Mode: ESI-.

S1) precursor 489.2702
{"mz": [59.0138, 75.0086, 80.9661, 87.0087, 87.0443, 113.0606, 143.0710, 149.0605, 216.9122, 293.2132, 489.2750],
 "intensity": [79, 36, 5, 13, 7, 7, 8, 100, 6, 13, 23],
 "label": ["C2H3O2-", "C2H3O3-", "", "C3H3O3-", "C4H7O2-", "C6H9O2-", "C7H11O3-", "C9H9O2-", "", "C18H29O3- (C6H12O7 lost)", "C24H41O10- (precursor)"]}
Annotation: Tentative composition C24H41O10-. This ion alone may not settle the call. Estimated probability 0.80. The spectrum may be mixed. tR 1.2 min. Collision energy 30.

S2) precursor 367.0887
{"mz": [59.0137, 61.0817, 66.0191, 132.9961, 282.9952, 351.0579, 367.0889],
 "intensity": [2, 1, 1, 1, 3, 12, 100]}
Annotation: Reads as metal adduct ion. Estimated probability 0.60. tR 1.2 min. Collision energy 30.

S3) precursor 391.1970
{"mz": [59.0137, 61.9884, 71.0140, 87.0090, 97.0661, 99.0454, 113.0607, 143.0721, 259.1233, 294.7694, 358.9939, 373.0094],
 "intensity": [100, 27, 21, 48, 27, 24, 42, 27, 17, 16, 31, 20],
 "label": ["C2H3O2-", "", "C3H3O2-", "C3H3O3-", "C6H9O-", "C5H7O2-", "C6H9O2-", "C7H11O3-", "", "", "", ""]}
Annotation: Tentative composition C18H31O9-. A better scan would help confirm this. Estimated probability 0.88. tR 1.2 min. Collision energy 30.

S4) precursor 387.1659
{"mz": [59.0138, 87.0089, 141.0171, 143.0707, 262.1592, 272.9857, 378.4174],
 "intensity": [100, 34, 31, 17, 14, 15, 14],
 "label": ["C2H3O2-", "C3H3O3-", "", "C7H11O3-", "", "", ""]}
Annotation: Tentative composition C18H27O9-. Estimated probability 0.57. The spectrum may be mixed. tR 1.2 min. Collision energy 30.

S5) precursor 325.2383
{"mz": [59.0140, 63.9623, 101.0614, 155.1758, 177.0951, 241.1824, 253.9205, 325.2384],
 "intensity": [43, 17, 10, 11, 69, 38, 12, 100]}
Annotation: Tentative composition C19H33O4-. A better scan would help confirm this. The spectrum may be mixed. tR 1.2 min. Collision energy 30.

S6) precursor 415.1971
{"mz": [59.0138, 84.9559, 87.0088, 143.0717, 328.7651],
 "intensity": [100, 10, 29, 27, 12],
 "label": ["C2H3O2-", "", "C3H3O3-", "C7H11O3-", ""]}
Annotation: Tentative composition C20H31O9-. Estimated probability 0.71. tR 1.2 min. Collision energy 30.

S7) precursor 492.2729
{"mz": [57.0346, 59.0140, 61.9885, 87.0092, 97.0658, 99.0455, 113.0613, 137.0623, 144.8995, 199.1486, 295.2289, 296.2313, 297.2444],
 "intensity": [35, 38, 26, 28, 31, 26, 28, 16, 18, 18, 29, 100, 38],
 "label": ["C3H5O-", "C2H3O2-", "", "C3H3O3-", "C6H9O-", "C5H7O2-", "C6H9O2-", "", "", "C15H19-", "C18H31O3- (C5H12NO5P lost)", "", "C18H33O3- (C5H10NO5P lost)"]}
Annotation: Ion formula C23H43NO8P-; adduct and structure open. Likely class: Glycerophospholipids. A better scan would help confirm this. Estimated probability 0.96. tR 1.2 min. Collision energy 30.

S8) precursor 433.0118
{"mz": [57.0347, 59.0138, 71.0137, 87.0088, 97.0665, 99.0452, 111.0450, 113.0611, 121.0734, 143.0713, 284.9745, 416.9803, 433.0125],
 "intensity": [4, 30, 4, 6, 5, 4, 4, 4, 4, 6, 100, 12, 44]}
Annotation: Formula: undetermined. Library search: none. The spectrum may be mixed. tR 1.2 min. Collision energy 30.

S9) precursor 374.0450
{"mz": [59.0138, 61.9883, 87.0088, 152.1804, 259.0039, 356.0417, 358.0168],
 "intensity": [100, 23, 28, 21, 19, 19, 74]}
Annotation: Formula: undetermined. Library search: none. The spectrum may be mixed. tR 1.2 min. Collision energy 30.

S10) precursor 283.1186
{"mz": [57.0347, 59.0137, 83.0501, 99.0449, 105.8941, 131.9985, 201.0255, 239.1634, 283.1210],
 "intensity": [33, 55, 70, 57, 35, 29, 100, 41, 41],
 "label": ["C3H5O-", "C2H3O2-", "C5H7O-", "C5H7O2- (C9H12O4 lost)", "", "", "", "", "C14H19O6- (precursor)"]}
Annotation: Tentative composition C14H19O6-. Estimated probability 0.55. The spectrum may be mixed. tR 1.2 min. Collision energy 30.

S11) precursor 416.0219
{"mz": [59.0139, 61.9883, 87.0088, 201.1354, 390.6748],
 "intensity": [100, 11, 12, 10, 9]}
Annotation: Tentative formulas, best first: C13H10N3O13- 0.41; C14H14N3O8S2- 0.27. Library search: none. The spectrum may be mixed. tR 1.2 min. Collision energy 30.

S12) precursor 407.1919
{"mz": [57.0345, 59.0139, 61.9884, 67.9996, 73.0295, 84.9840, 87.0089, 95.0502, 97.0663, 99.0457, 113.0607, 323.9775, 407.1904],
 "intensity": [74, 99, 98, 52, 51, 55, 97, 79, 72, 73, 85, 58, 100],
 "label": ["C3H5O-", "C2H3O2-", "", "", "C3H5O2-", "", "C3H3O3-", "C6H7O-", "C6H9O-", "C5H7O2-", "C6H9O2-", "", "C18H31O10- (precursor)"]}
Annotation: Tentative composition C18H31O10-. Estimated probability 0.53. tR 1.2 min. Collision energy 30.

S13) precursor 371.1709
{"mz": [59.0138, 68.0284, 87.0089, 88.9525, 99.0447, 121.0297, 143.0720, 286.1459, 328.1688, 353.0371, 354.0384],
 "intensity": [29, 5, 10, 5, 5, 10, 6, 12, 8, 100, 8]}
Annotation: Tentative composition C18H27O8-. A better scan would help confirm this. Much of the strong signal is not assigned to this ion. The spectrum may be mixed. tR 1.2 min. Collision energy 30.

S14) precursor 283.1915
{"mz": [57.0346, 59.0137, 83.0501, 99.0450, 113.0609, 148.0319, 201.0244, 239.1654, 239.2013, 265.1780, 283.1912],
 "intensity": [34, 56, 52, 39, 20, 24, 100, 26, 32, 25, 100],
 "label": ["C3H5O-", "C2H3O2-", "C5H7O-", "C5H7O2- (C11H20O2 lost)", "C6H9O2- (C10H18O2 lost)", "", "", "C14H23O3- (C2H4O lost)", "C15H27O2- (CO2 lost)", "", "C16H27O4- (precursor)"]}
Annotation: Tentative composition C16H27O4-. A better scan would help confirm this. Estimated probability 0.82. The spectrum may be mixed. tR 1.2 min. Collision energy 30.

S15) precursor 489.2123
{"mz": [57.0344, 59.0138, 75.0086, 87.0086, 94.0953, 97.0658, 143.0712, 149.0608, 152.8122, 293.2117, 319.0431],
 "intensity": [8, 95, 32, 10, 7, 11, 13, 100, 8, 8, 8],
 "label": ["C3H5O-", "C2H3O2-", "C2H3O3-", "C3H3O3-", "", "C6H9O-", "C7H11O3-", "C9H9O2-", "", "C18H29O3- (C8H4O6 lost)", ""]}
Annotation: Tentative composition C26H33O9-. A better scan would help confirm this. Estimated probability 0.78. tR 1.2 min. Collision energy 30.

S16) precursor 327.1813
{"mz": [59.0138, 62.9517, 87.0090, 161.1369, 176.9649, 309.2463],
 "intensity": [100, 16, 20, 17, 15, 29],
 "label": ["C2H3O2-", "", "C3H3O3-", "", "", ""]}
Annotation: Tentative composition C17H27O6-. A better scan would help confirm this. Estimated probability 0.83. The spectrum may be mixed. tR 1.2 min. Collision energy 30.

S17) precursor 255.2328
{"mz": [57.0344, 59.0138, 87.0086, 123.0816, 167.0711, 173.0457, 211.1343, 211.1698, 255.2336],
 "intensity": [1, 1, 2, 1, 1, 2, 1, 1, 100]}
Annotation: Ion C16H31O2-, likely [M-H]- of C16H32O2; structure open. tR 1.2 min. Collision energy 30.

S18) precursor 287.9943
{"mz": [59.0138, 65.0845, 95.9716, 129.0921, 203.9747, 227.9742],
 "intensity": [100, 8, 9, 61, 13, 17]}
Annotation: Precursor loses C2H4O2 to 227.9742. Formula: undetermined. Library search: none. tR 1.2 min. Collision energy 30.

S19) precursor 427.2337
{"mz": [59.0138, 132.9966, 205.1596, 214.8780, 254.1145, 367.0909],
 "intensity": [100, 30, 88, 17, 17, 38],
 "label": ["C2H3O2-", "", "C14H21O-", "", "", ""]}
Annotation: Ion formula C22H35O8-; adduct and structure open. A better scan would help confirm this. Estimated probability 0.95. tR 1.2 min. Collision energy 30.

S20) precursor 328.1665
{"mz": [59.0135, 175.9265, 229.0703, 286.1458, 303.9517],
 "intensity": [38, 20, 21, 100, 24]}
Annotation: Tentative formulas, best first: C18H22N3O3- 0.56. The first would be C18H23N3O3 as [M-H]-. Under C18H22N3O3-: assigned ions: 286.1458 C17H20NO3-, 59.0135 C2H3O2-. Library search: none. tR 1.2 min. Collision energy 30.

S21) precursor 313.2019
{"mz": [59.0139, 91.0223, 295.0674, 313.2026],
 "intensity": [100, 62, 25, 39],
 "label": ["C2H3O2-", "", "", "C17H29O5- (precursor)"]}
Annotation: Tentative composition C17H29O5-. Estimated probability 0.57. The spectrum may be mixed. tR 1.2 min. Collision energy 30.

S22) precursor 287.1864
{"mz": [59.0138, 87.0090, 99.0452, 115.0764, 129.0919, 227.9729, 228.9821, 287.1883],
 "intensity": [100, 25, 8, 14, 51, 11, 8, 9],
 "label": ["C2H3O2-", "C3H3O3-", "C5H7O2- (C10H20O3 lost)", "C6H11O2- (C9H16O3 lost)", "C7H13O2- (C8H14O3 lost)", "", "", "C15H27O5- (precursor)"]}
Annotation: Tentative composition C15H27O5-. Estimated probability 0.62. The spectrum may be mixed. tR 1.2 min. Collision energy 30.

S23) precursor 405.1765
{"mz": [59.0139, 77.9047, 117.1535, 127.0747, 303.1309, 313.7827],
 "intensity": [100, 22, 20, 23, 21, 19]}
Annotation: Ion formula C18H29O10-; adduct and structure open. A better scan would help confirm this. tR 1.2 min. Collision energy 30.

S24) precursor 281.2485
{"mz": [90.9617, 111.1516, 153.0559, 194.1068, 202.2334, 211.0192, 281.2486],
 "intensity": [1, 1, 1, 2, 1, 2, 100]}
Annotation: Tentative composition C18H33O2-. tR 1.2 min. Collision energy 30.

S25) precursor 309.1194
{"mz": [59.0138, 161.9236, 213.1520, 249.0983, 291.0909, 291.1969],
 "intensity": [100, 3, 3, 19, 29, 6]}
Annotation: Precursor loses C2H4O2 to 249.0983. Tentative formulas, best first: C12H21O9- 0.58. The first would be C12H22O9 as [M-H]-. Under C12H21O9-: main product ions: 249.0983 C10H17O7-, 59.0138 C2H3O2-. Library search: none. tR 1.2 min. Collision energy 30.

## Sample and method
Source: Caenorhabditis elegans
MS platform: Thermo Orbitrap ID-X Tribrid
Run details: method: negative mode lipidomics, C18; time: day 1 adult; medium: NGM plates with OP50, 51 mM NaCl; material: whole worms (day 1 adults); genotype: osm-8(dr170) mutant; chromatography: Reversed phase; Thermo Accucore Vanquish C18+ UHPLC (100 x 2.1mm, 1.5um)
Dataset: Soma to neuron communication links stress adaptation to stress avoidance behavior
